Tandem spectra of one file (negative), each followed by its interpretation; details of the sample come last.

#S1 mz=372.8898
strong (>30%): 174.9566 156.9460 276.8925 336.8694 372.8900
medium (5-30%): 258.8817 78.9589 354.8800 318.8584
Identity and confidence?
Likely inorganic or metal-containing ion. (p = 0.80) The spectrum may be mixed. It comes off at 13.2 min. Collision energy 40.

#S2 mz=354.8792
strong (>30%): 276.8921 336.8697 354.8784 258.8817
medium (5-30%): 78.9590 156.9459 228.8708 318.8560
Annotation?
Likely inorganic or metal-containing ion. (p = 0.80). It comes off at 13.2 min. Collision energy 40.

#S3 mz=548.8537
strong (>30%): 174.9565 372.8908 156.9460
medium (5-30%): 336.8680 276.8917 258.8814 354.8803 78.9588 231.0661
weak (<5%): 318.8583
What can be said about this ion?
Likely inorganic or metal-containing ion. (p = 0.80) The spectrum may be mixed. It comes off at 13.2 min. Collision energy 40.

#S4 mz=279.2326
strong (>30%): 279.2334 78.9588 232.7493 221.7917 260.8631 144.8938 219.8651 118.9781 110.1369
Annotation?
Best ion formula, uncertain: C18H31O2-. It comes off at 13.3 min. Collision energy 40.

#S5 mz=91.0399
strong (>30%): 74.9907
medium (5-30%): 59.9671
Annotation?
C3H7O3-; most likely C3H8O3 as [M-H]-. No structure assigned. Much of the strong signal is not assigned to this ion. The spectrum may be mixed. It comes off at 13.3 min. Collision energy 40.

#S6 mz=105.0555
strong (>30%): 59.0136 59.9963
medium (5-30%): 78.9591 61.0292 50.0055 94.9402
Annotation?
[M-H]- of C4H10O3; a weak lead is Diethylene glycol, OCCOCCO or something close to it. (p = 0.51). It comes off at 13.4 min. Collision energy 40.
Peak formulas, by exact mass: m/z 59.0136 C2H3O2- (loss of C2H6O); m/z 61.0292 C2H5O2- (loss of C2H4O)
Candidates for C4H10O3 [M-H]-, with the chance of each: Diethylene glycol, OCCOCCO (0.49); other (0.51)

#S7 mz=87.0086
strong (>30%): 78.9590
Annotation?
Best ion formula, uncertain: C3H3O3-. Much of the strong signal is not assigned to this ion. The spectrum may be mixed. It comes off at 13.4 min. Collision energy 40.

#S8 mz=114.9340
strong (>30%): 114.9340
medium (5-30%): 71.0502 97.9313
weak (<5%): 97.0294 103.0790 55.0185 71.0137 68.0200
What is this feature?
No annotation. The spectrum may be mixed. It comes off at 13.5 min. Collision energy 40.

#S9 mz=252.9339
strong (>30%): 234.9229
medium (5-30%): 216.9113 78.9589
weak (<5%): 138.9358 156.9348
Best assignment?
Likely inorganic or metal-containing ion. (p = 0.80). It comes off at 13.5 min. Collision energy 40.

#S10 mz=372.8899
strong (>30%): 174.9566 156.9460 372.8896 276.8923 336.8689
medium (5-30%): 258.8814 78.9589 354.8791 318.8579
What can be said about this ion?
Likely inorganic or metal-containing ion. (p = 0.80) The spectrum may be mixed. It comes off at 13.5 min. Collision energy 40.

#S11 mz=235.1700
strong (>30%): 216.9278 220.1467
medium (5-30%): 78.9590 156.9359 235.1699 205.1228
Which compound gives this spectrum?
C15H23O2-; most likely C15H24O2 as [M-H]-. No structure assigned. The spectrum may be mixed. It comes off at 13.6 min. Collision energy 40.

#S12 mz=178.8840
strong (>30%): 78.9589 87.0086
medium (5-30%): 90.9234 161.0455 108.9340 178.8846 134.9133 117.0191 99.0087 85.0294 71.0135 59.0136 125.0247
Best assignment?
No confident match or formula. The spectrum may be mixed. It comes off at 13.6 min. Collision energy 40.

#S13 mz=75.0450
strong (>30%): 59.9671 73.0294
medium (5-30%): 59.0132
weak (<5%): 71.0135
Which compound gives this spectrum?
C3H7O2-; most likely C3H8O2 as [M-H]-. No structure assigned. The spectrum may be mixed. It comes off at 13.6 min. Collision energy 40.

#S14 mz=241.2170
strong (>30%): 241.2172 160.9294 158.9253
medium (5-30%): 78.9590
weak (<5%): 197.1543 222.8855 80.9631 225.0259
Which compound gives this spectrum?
Best ion formula, uncertain: C15H29O2-. The spectrum may be mixed. It comes off at 13.7 min. Collision energy 40.

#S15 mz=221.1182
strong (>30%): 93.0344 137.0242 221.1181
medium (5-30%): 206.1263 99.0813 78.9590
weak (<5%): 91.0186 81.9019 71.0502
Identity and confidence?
[M-H]- of C13H18O3; a weak lead is Hexyl salicylate, CCCCCCOC(=O)c1ccccc1O or something close to it. (p = 0.51). It comes off at 13.7 min. Collision energy 40.
Peak formulas, by exact mass: m/z 71.0502 C4H7O-; m/z 93.0344 C6H5O-; m/z 99.0813 C6H11O-; m/z 137.0242 C7H5O3- (loss of C6H12); m/z 221.1181 C13H17O3- (precursor)
Candidates for C13H18O3 [M-H]-, with the chance of each: Hexyl salicylate, CCCCCCOC(=O)c1ccccc1O (0.39); other (0.61)

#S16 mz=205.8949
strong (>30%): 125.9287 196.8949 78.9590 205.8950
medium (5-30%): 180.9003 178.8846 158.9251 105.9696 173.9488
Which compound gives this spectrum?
Likely inorganic or metal-containing ion. (p = 0.80). It comes off at 13.7 min. Collision energy 40.

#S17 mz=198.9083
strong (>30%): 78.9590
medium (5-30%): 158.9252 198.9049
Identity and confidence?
Likely inorganic or metal-containing ion. (p = 0.65) The spectrum may be mixed. It comes off at 13.7 min. Collision energy 40.

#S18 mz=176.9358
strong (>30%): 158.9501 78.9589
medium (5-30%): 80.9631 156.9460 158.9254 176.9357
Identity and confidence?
Likely inorganic or metal-containing ion. (p = 0.80) The spectrum may be mixed. It comes off at 13.8 min. Collision energy 40.

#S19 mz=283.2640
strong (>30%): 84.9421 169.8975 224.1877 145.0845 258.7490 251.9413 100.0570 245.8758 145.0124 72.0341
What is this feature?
Best ion formula, uncertain: C18H35O2-. Much of the strong signal is not assigned to this ion. It comes off at 13.8 min. Collision energy 40.

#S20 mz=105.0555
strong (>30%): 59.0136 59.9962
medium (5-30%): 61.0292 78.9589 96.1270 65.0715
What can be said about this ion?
[M-H]- of C4H10O3; a weak lead is Diethylene glycol, OCCOCCO or something close to it. (p = 0.51). It comes off at 13.8 min. Collision energy 40.
Peak formulas, by exact mass: m/z 59.0136 C2H3O2- (loss of C2H6O); m/z 61.0292 C2H5O2- (loss of C2H4O)
Candidates for C4H10O3 [M-H]-, with the chance of each: Diethylene glycol, OCCOCCO (0.49); other (0.51)

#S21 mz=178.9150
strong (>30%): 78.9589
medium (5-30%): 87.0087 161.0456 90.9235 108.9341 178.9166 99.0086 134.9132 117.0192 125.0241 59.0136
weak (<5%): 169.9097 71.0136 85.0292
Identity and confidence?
No annotation. The spectrum may be mixed. It comes off at 13.9 min. Collision energy 40.

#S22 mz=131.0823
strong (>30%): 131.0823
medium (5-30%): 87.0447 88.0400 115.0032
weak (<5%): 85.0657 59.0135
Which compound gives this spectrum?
Best ion formula, uncertain: C5H11N2O2-. This spectrum alone may not be enough to confirm it. (p = 0.78). It comes off at 13.9 min. Collision energy 40.
Peak formulas, by exact mass: m/z 59.0135 C2H3O2- (loss of C3H8N2); m/z 87.0447 C4H7O2- (loss of CH4N2); m/z 88.0400 C3H6NO2- (loss of C2H5N); m/z 131.0823 C5H11N2O2- (precursor)

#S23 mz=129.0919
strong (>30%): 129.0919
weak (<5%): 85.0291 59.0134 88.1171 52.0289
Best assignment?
C7H13O2-; most likely C7H14O2 as [M-H]-. No structure assigned. (p = 0.89). It comes off at 13.9 min. Collision energy 40.
Peak formulas, by exact mass: m/z 59.0134 C2H3O2- (loss of C5H10); m/z 85.0291 C4H5O2- (loss of C3H8); m/z 129.0919 C7H13O2- (precursor)

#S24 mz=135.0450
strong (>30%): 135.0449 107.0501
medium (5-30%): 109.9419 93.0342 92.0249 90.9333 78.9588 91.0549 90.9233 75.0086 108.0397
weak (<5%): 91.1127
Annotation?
C8H7O2-; most likely C8H8O2 as [M-H]-. No structure assigned. It comes off at 13.9 min. Collision energy 40.

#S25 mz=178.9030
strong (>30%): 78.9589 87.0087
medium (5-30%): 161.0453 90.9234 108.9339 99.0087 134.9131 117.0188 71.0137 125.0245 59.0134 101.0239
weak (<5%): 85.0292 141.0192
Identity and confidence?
No annotation. The spectrum may be mixed. It comes off at 14.0 min. Collision energy 40.

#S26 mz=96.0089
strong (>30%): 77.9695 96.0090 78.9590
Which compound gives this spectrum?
Best ion formula, uncertain: C4H2NO2-. Much of the strong signal is not assigned to this ion. The spectrum may be mixed. It comes off at 14.0 min. Collision energy 40.

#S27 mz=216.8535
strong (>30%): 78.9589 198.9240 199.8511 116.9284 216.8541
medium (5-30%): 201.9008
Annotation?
Likely inorganic or metal-containing ion. (p = 0.80) The spectrum may be mixed. It comes off at 14.0 min. Collision energy 40.

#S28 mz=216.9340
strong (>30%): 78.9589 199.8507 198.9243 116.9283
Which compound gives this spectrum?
Likely inorganic or metal-containing ion. (p = 0.80) The spectrum may be mixed. It comes off at 14.0 min. Collision energy 40.

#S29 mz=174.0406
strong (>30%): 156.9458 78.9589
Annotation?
Best ion formula, uncertain: C6H8NO5-. Much of the strong signal is not assigned to this ion. It comes off at 14.0 min. Collision energy 40.

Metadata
Instrument: Thermo Q Exactive HF-X Orbitrap
Sample metadata: run type: pooled QC; method: data-dependent MS/MS, negative mode; material: Brain; chromatography: HILIC; SeQuant ZIC- pHILIC (150 x 2.1mm,5um)
Study: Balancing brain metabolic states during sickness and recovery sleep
